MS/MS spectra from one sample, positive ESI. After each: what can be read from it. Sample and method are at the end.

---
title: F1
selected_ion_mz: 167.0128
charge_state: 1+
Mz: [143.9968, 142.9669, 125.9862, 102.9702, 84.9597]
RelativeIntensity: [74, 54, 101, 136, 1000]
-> Reads as inorganic or metal-containing ion. RT 4.8 min.

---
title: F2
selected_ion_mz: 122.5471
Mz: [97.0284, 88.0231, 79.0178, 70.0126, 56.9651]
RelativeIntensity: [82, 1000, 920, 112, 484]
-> Formula: undetermined. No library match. RT 4.8 min.

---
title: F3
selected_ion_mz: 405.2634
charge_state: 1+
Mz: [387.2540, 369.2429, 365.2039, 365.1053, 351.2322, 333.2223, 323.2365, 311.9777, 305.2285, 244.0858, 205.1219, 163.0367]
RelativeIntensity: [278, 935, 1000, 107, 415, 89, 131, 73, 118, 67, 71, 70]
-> C24H37O5+; most likely C24H36O5 as [M+H]+. No structure assigned. RT 4.8 min.
Chance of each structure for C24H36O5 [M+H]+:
- 0.08 3alpha,12alpha-Dihydroxy-6-oxo-5beta-chol-7-en-24-oic Acid, CC(CCC(=O)O)C1CCC2C3=CC(=O)C4CC(O)CCC4(C)C3CC(O)C21C
- 0.06 CC(CCC(=O)O)C1CC(=O)C2=C3CCC4CC(O)CCC4(C)C3CC(O)C21C
- 0.03 CC(CCC(=O)O)C1CCC2C3C(=CC(=O)C12C)C1(C)CCC(O)CC1CC3O
- 0.83 none of these
Peak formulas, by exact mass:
- 387.2540 C24H35O4+ (H2O lost)
- 369.2429 C24H33O3+ (2 H2O lost)
- 351.2322 C24H31O2+ (3 H2O lost)
- 323.2365 C23H31O+ (CH6O4 lost)
- 205.1219 C13H17O2+

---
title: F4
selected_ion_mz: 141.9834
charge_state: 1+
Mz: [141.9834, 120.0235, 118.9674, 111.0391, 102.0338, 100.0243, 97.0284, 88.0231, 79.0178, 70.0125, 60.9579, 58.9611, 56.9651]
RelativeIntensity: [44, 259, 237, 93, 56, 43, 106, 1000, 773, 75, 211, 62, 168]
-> By mass alone: 79.0178 C5H3O+. Formula: undetermined. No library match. RT 4.8 min.

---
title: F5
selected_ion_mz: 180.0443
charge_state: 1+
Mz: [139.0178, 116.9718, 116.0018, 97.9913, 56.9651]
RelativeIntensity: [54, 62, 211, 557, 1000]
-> Reads as calcium adduct ion (CaC6H10N3O+). RT 4.8 min.

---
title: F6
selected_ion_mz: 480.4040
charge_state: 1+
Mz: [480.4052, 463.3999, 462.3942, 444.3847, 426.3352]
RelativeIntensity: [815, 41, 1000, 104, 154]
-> Mass differences fit H2O to 462.3942. Tentative formulas, best first: C29H54NO4+, score 0.90. The first would be C29H53NO4 as [M+H]+. Under C29H54NO4+: fragment formulas: 462.3942 C29H52NO3+, 444.3847 C29H50NO2+. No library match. RT 4.8 min.

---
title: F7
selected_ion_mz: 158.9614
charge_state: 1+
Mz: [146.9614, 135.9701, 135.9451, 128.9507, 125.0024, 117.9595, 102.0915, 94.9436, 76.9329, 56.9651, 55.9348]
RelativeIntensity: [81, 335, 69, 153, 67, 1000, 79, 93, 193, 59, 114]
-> Reads as inorganic or metal-containing ion. RT 4.8 min.

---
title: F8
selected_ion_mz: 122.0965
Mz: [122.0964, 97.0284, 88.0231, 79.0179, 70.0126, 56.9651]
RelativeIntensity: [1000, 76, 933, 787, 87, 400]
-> Best ion formula, uncertain: C8H12N+. Possibly formed in the source. Much of the strong signal is not assigned to this ion. RT 4.9 min.

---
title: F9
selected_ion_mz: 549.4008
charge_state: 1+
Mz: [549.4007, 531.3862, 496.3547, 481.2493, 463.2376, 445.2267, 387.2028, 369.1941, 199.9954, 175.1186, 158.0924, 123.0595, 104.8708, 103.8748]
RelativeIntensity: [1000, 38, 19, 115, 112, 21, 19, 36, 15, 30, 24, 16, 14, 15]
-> Composition C30H53N4O5+; not identified further. RT 4.9 min.

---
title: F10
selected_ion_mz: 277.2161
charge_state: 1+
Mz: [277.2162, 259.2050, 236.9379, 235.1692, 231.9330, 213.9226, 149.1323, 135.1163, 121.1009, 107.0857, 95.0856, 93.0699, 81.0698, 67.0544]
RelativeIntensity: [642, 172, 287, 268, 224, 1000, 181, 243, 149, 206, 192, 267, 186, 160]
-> Composition C18H29O2+; not identified further. RT 4.9 min.
Peak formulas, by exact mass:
- 277.2162 C18H29O2+ precursor
- 259.2050 C18H27O+ (H2O lost)
- 235.1692 C15H23O2+ (C3H6 lost)
- 149.1323 C11H17+
- 135.1163 C10H15+
- 121.1009 C9H13+
- 107.0857 C8H11+
- 95.0856 C7H11+
- 93.0699 C7H9+
- 81.0698 C6H9+
- 67.0544 C5H7+

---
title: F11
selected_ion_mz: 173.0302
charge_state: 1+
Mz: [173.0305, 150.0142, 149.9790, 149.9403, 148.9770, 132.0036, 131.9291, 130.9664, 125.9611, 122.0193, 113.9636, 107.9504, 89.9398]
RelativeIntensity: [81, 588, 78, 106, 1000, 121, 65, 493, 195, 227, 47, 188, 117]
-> Reads as inorganic or metal-containing ion. RT 4.9 min.

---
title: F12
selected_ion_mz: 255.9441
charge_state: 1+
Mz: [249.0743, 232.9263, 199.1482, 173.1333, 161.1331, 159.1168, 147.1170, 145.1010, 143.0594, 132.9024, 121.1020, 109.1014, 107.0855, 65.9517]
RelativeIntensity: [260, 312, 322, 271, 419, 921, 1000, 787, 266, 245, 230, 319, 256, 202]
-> Formula: undetermined. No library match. RT 5.0 min.

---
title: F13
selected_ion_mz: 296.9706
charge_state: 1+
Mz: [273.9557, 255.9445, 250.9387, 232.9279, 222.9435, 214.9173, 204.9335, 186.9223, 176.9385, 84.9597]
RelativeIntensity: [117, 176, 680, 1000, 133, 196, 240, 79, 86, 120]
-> Reads as inorganic or metal-containing ion. RT 5.0 min.

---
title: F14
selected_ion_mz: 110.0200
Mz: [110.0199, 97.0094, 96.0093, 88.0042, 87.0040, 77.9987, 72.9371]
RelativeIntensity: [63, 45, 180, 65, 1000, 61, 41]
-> Reads as magnesium adduct ion (MgC2H4N3O+). This scan alone may not settle the call. RT 5.0 min.

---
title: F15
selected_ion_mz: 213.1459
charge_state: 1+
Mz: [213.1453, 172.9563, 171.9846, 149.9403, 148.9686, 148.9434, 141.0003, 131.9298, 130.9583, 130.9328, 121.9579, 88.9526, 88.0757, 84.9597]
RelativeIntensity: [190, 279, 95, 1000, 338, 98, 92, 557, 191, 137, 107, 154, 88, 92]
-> Reads as inorganic or metal-containing ion. This scan alone may not settle the call. RT 5.1 min.

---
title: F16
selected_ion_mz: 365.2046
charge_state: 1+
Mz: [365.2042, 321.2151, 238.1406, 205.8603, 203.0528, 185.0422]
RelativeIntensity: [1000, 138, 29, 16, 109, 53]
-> Best ion formula, uncertain: C17H30N2NaO5+. RT 5.1 min.
Peak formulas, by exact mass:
- 365.2042 C17H30N2NaO5+ precursor
- 321.2151 C16H30N2NaO3+ (CO2 lost)
- 238.1406 C11H21NNaO3+
- 185.0422 C6H10NaO5+

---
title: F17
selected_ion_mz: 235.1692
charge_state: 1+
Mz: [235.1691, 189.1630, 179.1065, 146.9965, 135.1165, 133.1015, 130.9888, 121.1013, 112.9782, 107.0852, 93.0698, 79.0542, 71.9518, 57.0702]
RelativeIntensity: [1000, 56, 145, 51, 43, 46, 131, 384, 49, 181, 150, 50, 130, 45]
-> C15H23O2+; most likely C15H22O2 as [M+H]+. No structure assigned. RT 5.1 min.
Peak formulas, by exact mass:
- 235.1691 C15H23O2+ precursor
- 189.1630 C14H21+ (CH2O2 lost)
- 179.1065 C11H15O2+ (C4H8 lost)
- 135.1165 C10H15+
- 133.1015 C10H13+
- 121.1013 C9H13+
- 107.0852 C8H11+
- 93.0698 C7H9+
- 79.0542 C6H7+
- 57.0702 C4H9+

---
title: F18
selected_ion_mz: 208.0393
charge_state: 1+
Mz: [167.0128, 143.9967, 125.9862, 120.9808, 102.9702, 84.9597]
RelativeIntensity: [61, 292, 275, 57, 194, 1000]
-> Reads as calcium adduct ion (CaC7H10N3O2+). RT 5.1 min.

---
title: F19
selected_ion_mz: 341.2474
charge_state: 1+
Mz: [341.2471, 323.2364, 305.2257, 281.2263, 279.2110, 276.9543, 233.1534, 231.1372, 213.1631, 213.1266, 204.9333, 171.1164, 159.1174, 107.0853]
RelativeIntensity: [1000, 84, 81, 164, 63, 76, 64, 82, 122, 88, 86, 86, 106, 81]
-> C23H33O2+; most likely C23H36O4 as [M+H-2H2O]+. No structure assigned. RT 5.1 min.
Chance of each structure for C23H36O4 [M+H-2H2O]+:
- 0.08 CC(CC(=O)O)C1CCC2C3C=CC4CC(O)CCC4(C)C3CC(O)C12C
- 0.03 CC(CC(=O)O)C1C=CC2C3C(O)CC4CC(O)CCC4(C)C3CCC12C (in silico)
- 0.89 none of these
Peak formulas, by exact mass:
- 341.2471 C23H33O2+ precursor
- 323.2364 C23H31O+ (H2O lost)
- 305.2257 C23H29+ (2 H2O lost)
- 281.2263 C21H29+ (C2H4O2 lost)
- 279.2110 C21H27+ (C2H6O2 lost)
- 233.1534 C15H21O2+
- 231.1372 C15H19O2+
- 213.1631 C16H21+
- 213.1266 C15H17O+
- 171.1164 C13H15+
- 159.1174 C12H15+
- 107.0853 C8H11+

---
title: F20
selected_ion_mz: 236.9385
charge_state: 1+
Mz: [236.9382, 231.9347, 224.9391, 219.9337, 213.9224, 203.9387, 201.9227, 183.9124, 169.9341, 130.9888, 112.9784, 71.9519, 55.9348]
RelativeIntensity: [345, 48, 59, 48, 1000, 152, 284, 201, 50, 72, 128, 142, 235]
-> Reads as inorganic or metal-containing ion. RT 5.2 min.

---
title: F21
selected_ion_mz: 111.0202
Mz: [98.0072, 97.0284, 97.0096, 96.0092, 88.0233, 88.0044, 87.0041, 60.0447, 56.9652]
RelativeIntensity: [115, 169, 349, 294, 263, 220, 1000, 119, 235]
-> Formula: undetermined. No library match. RT 5.2 min.

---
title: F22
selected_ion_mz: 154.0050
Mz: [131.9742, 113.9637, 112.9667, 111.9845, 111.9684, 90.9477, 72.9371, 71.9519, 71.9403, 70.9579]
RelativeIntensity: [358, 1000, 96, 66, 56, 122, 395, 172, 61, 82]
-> Reads as inorganic or metal-containing ion. RT 5.2 min.

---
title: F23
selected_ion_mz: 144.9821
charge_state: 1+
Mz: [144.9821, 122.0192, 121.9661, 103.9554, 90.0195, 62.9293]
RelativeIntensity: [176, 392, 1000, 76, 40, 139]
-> Reads as inorganic or metal-containing ion. RT 5.2 min.

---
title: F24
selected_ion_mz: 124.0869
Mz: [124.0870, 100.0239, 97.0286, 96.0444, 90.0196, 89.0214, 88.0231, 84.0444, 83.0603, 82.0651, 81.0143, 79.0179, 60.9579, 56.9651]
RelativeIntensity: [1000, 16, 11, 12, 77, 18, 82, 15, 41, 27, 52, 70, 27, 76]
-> By mass alone: 83.0603 C4H7N2+, 82.0651 C5H8N+. Formula: undetermined. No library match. RT 5.2 min.

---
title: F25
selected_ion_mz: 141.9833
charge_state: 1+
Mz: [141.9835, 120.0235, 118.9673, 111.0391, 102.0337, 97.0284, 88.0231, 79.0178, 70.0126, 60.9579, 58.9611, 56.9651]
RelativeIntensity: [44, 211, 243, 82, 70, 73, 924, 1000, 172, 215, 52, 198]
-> By mass alone: 79.0178 C5H3O+. Formula: undetermined. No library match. RT 5.2 min.

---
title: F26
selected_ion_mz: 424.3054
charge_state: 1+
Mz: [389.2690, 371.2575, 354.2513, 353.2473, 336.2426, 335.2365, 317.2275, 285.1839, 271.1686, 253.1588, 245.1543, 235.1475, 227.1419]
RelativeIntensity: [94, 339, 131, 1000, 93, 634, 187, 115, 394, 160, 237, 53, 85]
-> Tentatively 7-Ketodeoxycholic acid, CC(CCC(=O)O)C1CCC2C3C(=O)CC4CC(O)CCC4(C)C3CC(O)C12C (C24H38O5, [M+NH4]+). Likely class: Steroids and steroid derivatives. RT 5.2 min.
Chance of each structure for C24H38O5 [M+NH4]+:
- 0.65 7-Ketodeoxycholic acid, CC(CCC(=O)O)C1CCC2C3C(=O)CC4CC(O)CCC4(C)C3CC(O)C12C
- 0.35 none of these
Peak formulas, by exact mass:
- 389.2690 C24H37O4+ (H2O + NH3 lost)
- 371.2575 C24H35O3+ (2 H2O + NH3 lost)
- 353.2473 C24H33O2+ (H9NO3 lost)
- 335.2365 C24H31O+ (H11NO4 lost)

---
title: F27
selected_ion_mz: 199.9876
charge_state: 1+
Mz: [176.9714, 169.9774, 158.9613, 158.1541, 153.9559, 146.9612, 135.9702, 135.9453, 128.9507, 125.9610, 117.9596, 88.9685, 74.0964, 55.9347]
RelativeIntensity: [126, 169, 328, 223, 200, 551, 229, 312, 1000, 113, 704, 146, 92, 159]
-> Reads as inorganic or metal-containing ion. RT 5.2 min.

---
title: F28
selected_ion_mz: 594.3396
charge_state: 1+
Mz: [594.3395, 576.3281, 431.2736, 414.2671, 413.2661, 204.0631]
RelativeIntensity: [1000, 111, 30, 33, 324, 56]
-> [M+Na]+ of C33H49NO7; probably Tyr-CA, CC(CCC(=O)NC(Cc1ccc(O)cc1)C(=O)O)C1CCC2C3C(O)CC4CC(O)CCC4(C)C3CC(O)C12C or a near isomer. RT 5.2 min.
Chance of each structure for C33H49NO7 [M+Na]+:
- 0.10 Tyr-CA, CC(CCC(=O)NC(Cc1ccc(O)cc1)C(=O)O)C1CCC2C3C(O)CC4CC(O)CCC4(C)C3CC(O)C12C
- 0.90 none of these
Peak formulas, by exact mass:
- 594.3395 C33H49NNaO7+ precursor
- 576.3281 C33H47NNaO6+ (H2O lost)
- 413.2661 C24H38NaO4+
- 204.0631 C9H11NNaO3+

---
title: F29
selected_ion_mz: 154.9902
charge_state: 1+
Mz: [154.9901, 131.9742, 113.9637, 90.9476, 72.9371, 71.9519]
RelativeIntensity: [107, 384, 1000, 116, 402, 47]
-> Reads as inorganic or metal-containing ion. RT 5.3 min.

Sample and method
Study organism: Mammalia
MS platform: Q Exactive
Run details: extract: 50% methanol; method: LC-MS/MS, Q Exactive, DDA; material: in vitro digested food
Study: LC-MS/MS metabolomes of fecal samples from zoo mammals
